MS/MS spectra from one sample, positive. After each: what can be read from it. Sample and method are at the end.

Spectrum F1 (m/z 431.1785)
121.0638[1]
401.1307[6] (C24H21N2O2S+ (C2H6 lost))
406.0988[1]
415.1468[37] (C25H23N2O2S+ (CH4 lost))
416.1548[5] (C25H24N2O2S+•)
431.1783[100] (C26H27N2O2S+ (precursor))
Call: Tentatively CC(C)(C)c1ccc2oc(-c3ccc(-c4nc5cc(C(C)(C)C)ccc5o4)s3)nc2c1 (C26H26N2O2S, [M+H]+). Class: Benzoxazoles. (p = 0.59). Eluted at 9.2 min.
Chance of each structure for C26H26N2O2S [M+H]+: CC(C)(C)c1ccc2oc(-c3ccc(-c4nc5cc(C(C)(C)C)ccc5o4)s3)nc2c1: 0.59 | CC1(C)CCN2CCC(C)(C)c3c2c1cc1cc(-c2nc4ccccc4s2)c(=O)oc31: 0.05 | not listed: 0.36

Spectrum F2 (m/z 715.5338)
59.0499[1]
77.0637[1]
81.0704[1]
83.0855[1]
86.0969[1]
121.0282[5] (C7H5O2+)
154.0840[3] (C6H13NNaO2+)
223.1056[2]
267.1694[1]
279.1675[7]
315.0379[1]
356.3134[1]
376.2810[14]
392.2522[5] (C19H35N3NaO4+)
416.0571[1]
443.3587[11]
459.3578[6]
461.3714[2]
489.3664[57]
556.4461[3]
572.4412[8]
602.4502[25] (C33H61N3NaO5+)
715.5348[100] (C39H72N4NaO6+ (precursor))
Call: Best ion formula, uncertain: C39H72N4NaO6+. (p = 0.69). Eluted at 9.2 min.

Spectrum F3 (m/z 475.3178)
67.0548[3] (C5H7+)
81.0703[5] (C6H9+)
321.1834[17] (C20H26NaO2+)
360.3492[2]
375.8437[2]
387.9236[2]
475.3177[100] (C30H44NaO3+ (precursor))
Call: Best ion formula, uncertain: C30H44NaO3+. (p = 0.62). Eluted at 9.1 min.
Chance of each structure for C30H44O3 [M+Na]+: Boldenone undecylenate, C=CCCCCCCCCC(=O)OC1CCC2C3CCC4=CC(=O)C=CC4(C)C3CCC12C: 0.30 | not listed: 0.70

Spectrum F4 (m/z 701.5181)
60.9510[1]
91.0541[1]
123.8439[1]
154.0849[1]
177.1003[1]
251.8234[1]
265.1526[2]
322.1763[1]
343.9335[1]
376.2830[10]
378.2377[2]
443.3597[12]
459.3580[5]
489.3662[46]
542.4307[2]
556.4506[1]
558.4210[8]
572.4352[2]
588.4330[18] (C32H59N3NaO5+)
602.4479[2]
671.5102[1]
701.5190[100] (C38H70N4NaO6+ (precursor))
Call: Best ion formula, uncertain: C38H70N4NaO6+. (p = 0.78). Eluted at 9.0 min.

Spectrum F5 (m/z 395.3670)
55.0550[12] (C4H7+)
57.0706[20] (C4H9+)
67.0548[24] (C5H7+)
69.0704[28] (C5H9+)
71.0861[17] (C5H11+)
79.0545[10] (C6H7+)
81.0704[49] (C6H9+)
83.0861[15] (C6H11+)
85.1016[9] (C6H13+)
91.0547[17] (C7H7+)
93.0703[16] (C7H9+)
95.0858[33] (C7H11+)
97.1015[12] (C7H13+)
105.0701[29] (C8H9+)
107.0858[16] (C8H11+)
109.1016[17] (C8H13+)
111.1169[7] (C8H15+)
117.0700[15] (C9H9+)
119.0856[16] (C9H11+)
121.1013[10] (C9H13+)
123.1170[7] (C9H15+)
131.0852[17] (C10H11+)
133.1010[23] (C10H13+)
135.1166[8] (C10H15+)
143.0850[6] (C11H11+)
145.1010[46] (C11H13+)
147.1170[20] (C11H15+)
149.1322[8] (C11H17+)
157.1011[10] (C12H13+)
159.1167[35] (C12H15+)
161.1324[11] (C12H17+)
173.1324[13] (C13H17+)
187.1475[7] (C14H19+)
199.1478[6] (C15H19+)
213.1634[9] (C16H21+)
395.3666[100] (C29H47+ (precursor))
Call: Ion C29H47+, likely [M+H-2H2O]+ of C29H50O2; structure open. This scan alone may not settle the call. (p = 0.80). Eluted at 9.2 min.

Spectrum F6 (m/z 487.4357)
55.0549[41] (C4H7+)
57.0706[63] (C4H9+)
67.0549[21] (C5H7+)
67.9586[5]
69.0705[50] (C5H9+)
71.0862[53] (C5H11+)
79.0548[6] (C6H7+)
81.0703[36] (C6H9+)
83.0860[30] (C6H11+)
85.1017[21] (C6H13+)
92.8979[4]
93.0706[8] (C7H9+)
95.0857[33] (C7H11+)
97.0651[11] (C6H9O+)
97.1015[25] (C7H13+)
107.0857[10] (C8H11+)
107.8922[5]
109.1012[8] (C8H13+)
111.1171[6] (C8H15+)
114.0047[4]
121.1017[20] (C9H13+)
123.1165[5] (C9H15+)
135.1172[11] (C10H15+)
136.9490[4]
139.1119[5] (C9H15O+)
149.1325[6] (C11H17+)
153.1267[4] (C10H17O+)
255.1201[5]
359.3691[6] (C26H47+)
377.3786[23] (C26H49O+)
451.4125[15]
469.4248[100] (C29H57O4+ (H2O lost))
Call: A weak lead: MG 26:0;O, C29H58O5, [M+H]+. (p = 0.53). Eluted at 9.1 min.

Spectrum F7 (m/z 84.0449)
56.0502[29] (C3H6N+ (CO lost))
57.0536[22]
67.0551[2]
84.0448[100] (C4H6NO+ (precursor))
Call: Best ion formula, uncertain: C4H6NO+. This scan alone may not settle the call. (p = 0.81). Eluted at 9.0 min.

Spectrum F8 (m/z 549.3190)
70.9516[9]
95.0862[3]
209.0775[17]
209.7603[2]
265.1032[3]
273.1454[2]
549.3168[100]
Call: Best ion formula, uncertain: C32H46NaO6+. This ion alone may not settle the call. Eluted at 9.0 min.

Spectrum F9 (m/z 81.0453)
53.0392[3]
54.0345[100] (C3H4N+ (HCN lost))
79.0549[11]
81.0452[68] (C4H5N2+ (precursor))
Call: Ion C4H5N2+, likely [M+H]+ of C4H4N2; structure open. (p = 0.75). Eluted at 9.1 min.
Chance of each structure for C4H4N2 [M+H]+: Pyrazine, c1cnccn1: 0.22 | Pyrimidine, c1cncnc1: 0.16 | Pyridazine, c1ccnnc1: 0.05 | not listed: 0.57

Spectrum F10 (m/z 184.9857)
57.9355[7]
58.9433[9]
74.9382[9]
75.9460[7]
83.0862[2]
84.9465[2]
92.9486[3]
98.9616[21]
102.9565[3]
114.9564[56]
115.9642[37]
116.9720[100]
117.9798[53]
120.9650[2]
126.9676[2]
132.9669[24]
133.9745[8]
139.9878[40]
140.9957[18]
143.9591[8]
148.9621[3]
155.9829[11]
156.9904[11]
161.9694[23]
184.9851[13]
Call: Reads as inorganic or metal-containing ion. (p = 0.80). Eluted at 9.1 min.

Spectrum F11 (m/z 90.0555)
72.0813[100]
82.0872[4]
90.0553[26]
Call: The ion is C3H8NO2+. This scan alone may not settle the call. Some main peaks are unassigned, so the spectrum may be mixed. Eluted at 9.1 min.

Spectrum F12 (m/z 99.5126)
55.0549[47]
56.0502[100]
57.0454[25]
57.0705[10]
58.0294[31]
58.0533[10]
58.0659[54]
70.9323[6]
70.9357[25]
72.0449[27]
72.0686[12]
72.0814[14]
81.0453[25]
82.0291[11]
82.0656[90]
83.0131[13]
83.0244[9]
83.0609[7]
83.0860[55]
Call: No annotation. Eluted at 9.1 min.

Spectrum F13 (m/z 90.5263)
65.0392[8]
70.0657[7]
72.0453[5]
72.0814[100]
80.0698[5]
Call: No annotation. Eluted at 9.1 min.

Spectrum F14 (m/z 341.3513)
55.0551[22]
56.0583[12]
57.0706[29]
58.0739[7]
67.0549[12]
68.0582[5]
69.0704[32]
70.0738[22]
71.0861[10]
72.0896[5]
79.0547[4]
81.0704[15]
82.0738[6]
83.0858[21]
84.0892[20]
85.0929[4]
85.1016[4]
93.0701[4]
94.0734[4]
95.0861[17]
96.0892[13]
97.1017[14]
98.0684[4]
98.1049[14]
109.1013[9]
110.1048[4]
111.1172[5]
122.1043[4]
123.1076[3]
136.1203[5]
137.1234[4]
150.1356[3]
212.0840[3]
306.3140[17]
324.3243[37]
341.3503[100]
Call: Losses from the precursor: NH3 to 324.3243, H2O + NH3 to 306.3140. Small ions: 111.1172 C8H15+, 109.1013 C8H13+, 97.1017 C7H13+, 95.0861 C7H11+, 93.0701 C7H9+, 85.1016 C6H13+, 83.0858 C6H11+, 81.0704 C6H9+, 79.0547 C6H7+, 71.0861 C5H11+, 69.0704 C5H9+, 67.0549 C5H7+, 57.0706 C4H9+, 55.0551 C4H7+. Eluted at 9.2 min.

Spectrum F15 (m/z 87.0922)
59.0610[9] (C2H7N2+ (C2H4 lost))
60.0451[2]
70.0657[55] (C4H8N+ (NH3 lost))
87.0921[100] (C4H11N2+ (precursor))
Call: Tentatively Piperazine, C1CNCCN1 (C4H10N2, [M+H]+). (p = 0.69). Eluted at 9.1 min.
Chance of each structure for C4H10N2 [M+H]+: Piperazine, C1CNCCN1: 0.69 | pyrrolidin-3-amine, NC1CCNC1: 0.04 | not listed: 0.27

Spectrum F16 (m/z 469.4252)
53.9403[2]
55.0550[36] (C4H7+)
57.0342[13] (C3H5O+)
57.0706[40] (C4H9+)
67.0549[16] (C5H7+)
69.0704[38] (C5H9+)
70.8987[3]
71.0861[22] (C5H11+)
81.0703[22] (C6H9+)
83.0860[30] (C6H11+)
85.1017[14] (C6H13+)
93.0703[10] (C7H9+)
95.0859[26] (C7H11+)
97.0650[3] (C6H9O+)
97.1014[23] (C7H13+)
107.0857[3] (C8H11+)
109.1012[12] (C8H13+)
111.0805[3] (C7H11O+)
111.1171[5] (C8H15+)
121.1011[7] (C9H13+)
123.1169[2] (C9H15+)
125.0960[3] (C8H13O+)
129.0900[2]
135.1166[3] (C10H15+)
139.1124[3] (C9H15O+)
143.1066[2] (C8H15O2+)
149.1326[4] (C11H17+)
163.1475[2] (C12H19+)
167.1429[2] (C11H19O+)
203.0309[4]
226.2544[3]
359.3699[2]
377.3773[13] (C26H49O+ (C3H8O3 lost))
451.4137[11] (C29H55O3+ (H2O lost))
452.4168[9]
469.4240[100] (C29H57O4+ (precursor))
Call: Likely the lipid MG 26:1 (C29H56O4, [M+H]+). (p = 0.85). Eluted at 9.2 min.

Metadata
Acquired on: Q Exactive Plus
Material: backyard soil
Method: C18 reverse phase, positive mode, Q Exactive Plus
Setting: city: Blue Springs
State: MO
Extract: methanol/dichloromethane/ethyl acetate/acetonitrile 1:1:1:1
Dataset: Universtiy of Oklahoma USA soils 2019
Repository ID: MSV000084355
